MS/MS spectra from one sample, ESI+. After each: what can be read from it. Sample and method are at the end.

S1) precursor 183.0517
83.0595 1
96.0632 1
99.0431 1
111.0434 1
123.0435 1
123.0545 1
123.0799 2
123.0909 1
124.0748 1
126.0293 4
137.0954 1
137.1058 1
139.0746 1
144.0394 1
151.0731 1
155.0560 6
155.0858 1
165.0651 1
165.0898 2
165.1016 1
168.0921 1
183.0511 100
C6H7N4O3+; most likely C6H6N4O3 as [M+H]+. No structure assigned. RT = 62 s

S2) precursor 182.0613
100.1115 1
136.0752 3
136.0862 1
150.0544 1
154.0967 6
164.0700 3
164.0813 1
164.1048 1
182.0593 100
By mass alone: 136.0862 C7H10N3+, 136.0752 C8H10NO+. Possible markers: 136.0752 (tyrosine immonium). RT = 73 s

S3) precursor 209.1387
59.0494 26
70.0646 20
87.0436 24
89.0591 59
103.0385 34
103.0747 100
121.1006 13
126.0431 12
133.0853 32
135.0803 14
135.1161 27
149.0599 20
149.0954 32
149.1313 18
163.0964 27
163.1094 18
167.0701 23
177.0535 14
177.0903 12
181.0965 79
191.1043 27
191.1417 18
Losses from the precursor: C2H6O to 163.0964. By mass alone: 163.0964 C7H15O4+, 149.0954 C10H13O+, 135.1161 C10H15+, 133.0853 C6H13O3+, 103.0747 C5H11O2+, 89.0591 C4H9O2+, 70.0646 C4H8N+, 59.0494 C3H7O+. Possible markers: 133.0853 (polyethylene glycol unit), 89.0591 (polyethylene glycol unit), 70.0646 (proline immonium). RT = 94 s

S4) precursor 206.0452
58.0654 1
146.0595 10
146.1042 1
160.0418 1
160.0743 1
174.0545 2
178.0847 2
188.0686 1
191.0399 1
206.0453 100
Ion formula probably C10H8NO4+. RT = 107 s

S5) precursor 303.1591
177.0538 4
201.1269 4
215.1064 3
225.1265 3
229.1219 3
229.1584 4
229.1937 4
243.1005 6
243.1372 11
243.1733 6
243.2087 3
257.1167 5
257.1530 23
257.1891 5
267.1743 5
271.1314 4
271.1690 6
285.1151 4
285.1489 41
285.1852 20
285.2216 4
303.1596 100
Ion formula C18H23O4+; adduct and structure open. RT = 7 s

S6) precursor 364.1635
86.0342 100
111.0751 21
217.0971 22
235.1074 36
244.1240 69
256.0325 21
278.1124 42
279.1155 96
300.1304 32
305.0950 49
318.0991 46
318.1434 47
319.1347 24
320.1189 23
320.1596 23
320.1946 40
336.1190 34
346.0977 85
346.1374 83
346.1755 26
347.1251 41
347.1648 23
Not annotated. RT = 106 s

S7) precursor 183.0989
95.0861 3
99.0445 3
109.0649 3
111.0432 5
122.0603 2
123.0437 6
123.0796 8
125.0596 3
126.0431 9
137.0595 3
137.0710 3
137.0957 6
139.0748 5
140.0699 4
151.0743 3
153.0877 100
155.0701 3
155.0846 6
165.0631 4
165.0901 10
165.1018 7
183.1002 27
Losses from the precursor: CH2O to 153.0877. By mass alone: 123.0796 C8H11O+, 123.0437 C7H7O2+. RT = 92 s

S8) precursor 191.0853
78.0369 2 C2H8NS+
102.0366 3 C4H8NS+ loss of C3H7NO2
103.0208 9 C4H7OS+ loss of C3H8N2O
114.0546 36 C5H8NO2+ loss of C2H7NS
117.0692 2
120.0474 25 C4H10NOS+ loss of C3H5NO
131.0632 3 C5H11N2S+ loss of C2H4O2
131.0850 5
132.0474 5 C5H10NOS+ loss of C2H5NO
135.0801 2
135.1168 2
145.1006 5
149.0739 26 C5H13N2OS+ loss of C2H2O
149.0959 3
163.0752 4
163.1114 4
173.0600 2
173.0706 2
173.0956 6
173.1317 2
174.0577 7 C7H12NO2S+ loss of NH3
191.0836 100 C7H15N2O2S+ (precursor)
C7H15N2O2S+; most likely C7H14N2O2S as [M+H]+. No structure assigned. RT = 72 s.
Ranked candidates for C7H14N2O2S [M+H]+: S-[2-(3-aminopropanoylamino)ethyl] ethanethioate, CC(=O)SCCNC(=O)CCN (0.38); CC(=O)NCCC(=O)SCCN (in silico) (0.04); not listed (0.58)

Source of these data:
Source given for the study: environmental samples
MS platform: LTQ Orbitrap Elite
Material: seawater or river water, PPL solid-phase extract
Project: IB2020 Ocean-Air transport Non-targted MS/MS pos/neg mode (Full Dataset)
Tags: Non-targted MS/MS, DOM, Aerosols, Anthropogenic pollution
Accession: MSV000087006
